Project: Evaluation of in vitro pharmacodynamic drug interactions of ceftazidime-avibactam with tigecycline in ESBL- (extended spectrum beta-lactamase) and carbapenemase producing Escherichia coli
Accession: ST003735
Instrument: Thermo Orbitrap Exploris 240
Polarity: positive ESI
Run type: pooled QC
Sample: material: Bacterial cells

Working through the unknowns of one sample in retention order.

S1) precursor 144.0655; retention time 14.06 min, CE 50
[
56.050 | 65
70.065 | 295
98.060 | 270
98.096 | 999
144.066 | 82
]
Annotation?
Likely formula C6H9NO3 ([M+H]+, ion C6H10NO3+). Some main peaks are unassigned, so the spectrum may be mixed. The spectrum may be mixed.

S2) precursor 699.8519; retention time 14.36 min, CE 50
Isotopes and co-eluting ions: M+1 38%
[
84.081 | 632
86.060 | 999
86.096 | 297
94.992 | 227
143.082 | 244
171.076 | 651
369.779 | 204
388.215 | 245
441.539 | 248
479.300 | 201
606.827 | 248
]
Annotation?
Small ions: 171.076 C7H11N2O3+, 143.082 C6H11N2O2+, 86.096 C5H12N+, 86.060 C4H8NO+, 84.081 C5H10N+. Commonly read as 86.096 (leucine or isoleucine immonium), 84.081 (lysine or pipecolate immonium), though other structures fit. No formula scored well. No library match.

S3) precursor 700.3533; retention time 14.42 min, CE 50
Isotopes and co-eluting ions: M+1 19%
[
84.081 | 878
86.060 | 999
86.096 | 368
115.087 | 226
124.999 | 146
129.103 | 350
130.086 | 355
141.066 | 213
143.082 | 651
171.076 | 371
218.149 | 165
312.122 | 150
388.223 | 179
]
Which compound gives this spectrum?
Small ions: 171.076 C7H11N2O3+, 143.082 C6H11N2O2+, 141.066 C6H9N2O2+, 130.086 C6H12NO2+, 129.103 C6H13N2O+, 86.096 C5H12N+, 86.060 C4H8NO+, 84.081 C5H10N+. Commonly read as 86.096 (leucine or isoleucine immonium), 84.081 (lysine or pipecolate immonium), though other structures fit. No formula scored well. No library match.

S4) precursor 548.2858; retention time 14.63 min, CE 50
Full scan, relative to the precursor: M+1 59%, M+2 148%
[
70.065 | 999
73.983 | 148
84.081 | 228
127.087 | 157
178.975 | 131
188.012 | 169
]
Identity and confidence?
Small ions: 84.081 C5H10N+, 70.065 C4H8N+. Commonly read as 84.081 (lysine or pipecolate immonium), 70.065 (proline immonium), though other structures fit. No formula scored well. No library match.

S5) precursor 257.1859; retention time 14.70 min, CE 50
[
70.029 | 129 (C3H4NO+)
70.065 | 248 (C4H8N+)
84.081 | 219 (C5H10N+)
88.039 | 49 (C3H6NO2+)
98.060 | 350 (C5H8NO+)
98.096 | 999 (C6H12N+)
110.072 | 59
116.034 | 391 (C4H6NO3+)
126.055 | 56 (C6H8NO2+)
139.087 | 55 (C7H11N2O+)
159.076 | 132 (C6H11N2O3+ (loss of C7H14))
223.144 | 72 (C12H19N2O2+ (loss of CH6O))
257.186 | 94 (precursor)
]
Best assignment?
Ion formula probably C13H25N2O3+. Estimated probability 0.83. The spectrum may be mixed.

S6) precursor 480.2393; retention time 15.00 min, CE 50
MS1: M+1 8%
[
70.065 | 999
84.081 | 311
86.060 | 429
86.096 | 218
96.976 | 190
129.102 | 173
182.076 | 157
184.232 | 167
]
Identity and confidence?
Small ions: 129.102 C6H13N2O+, 86.096 C5H12N+, 86.060 C4H8NO+, 84.081 C5H10N+, 70.065 C4H8N+. Commonly read as 86.096 (leucine or isoleucine immonium), 84.081 (lysine or pipecolate immonium), 70.065 (proline immonium), though other structures fit. No formula scored well. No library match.

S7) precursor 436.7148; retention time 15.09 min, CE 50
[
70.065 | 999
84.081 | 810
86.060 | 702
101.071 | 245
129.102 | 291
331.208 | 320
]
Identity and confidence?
Small ions: 129.102 C6H13N2O+, 101.071 C4H9N2O+, 86.060 C4H8NO+, 84.081 C5H10N+, 70.065 C4H8N+. Commonly read as 84.081 (lysine or pipecolate immonium), 70.065 (proline immonium), though other structures fit. No formula scored well. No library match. The spectrum may be mixed.

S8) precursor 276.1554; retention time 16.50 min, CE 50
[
70.065 | 87 (C4H8N+)
84.081 | 999 (C5H10N+)
129.103 | 83 (C6H13N2O+)
179.174 | 92
]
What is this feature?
Tentatively lysylglutamic acid, NCCCCC(N)C(=O)NC(CCC(=O)O)C(=O)O or a related isomer (C11H21N3O5, [M+H]+). Class: Carboxylic acids and derivatives. Estimated probability 0.52.
Possible structures for C11H21N3O5 [M+H]+ (probability): lysylglutamic acid, NCCCCC(N)C(=O)NC(CCC(=O)O)C(=O)O: 52%; gamma-Glutamyllysine, NCCCCC(NC(=O)CCC(N)C(=O)O)C(=O)O: 3%; not listed: 45%

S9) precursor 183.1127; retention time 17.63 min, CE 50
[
70.065 | 999 (C4H8N+)
72.081 | 491 (C4H10N+)
84.081 | 414 (C5H10N+ (loss of C4H5NO2))
85.047 | 445
86.097 | 432 (C5H12N+ (loss of C4H3NO2))
]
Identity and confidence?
Likely formula C9H14N2O2 ([M+H]+, ion C9H15N2O2+). Estimated probability 0.81. The spectrum may be mixed.
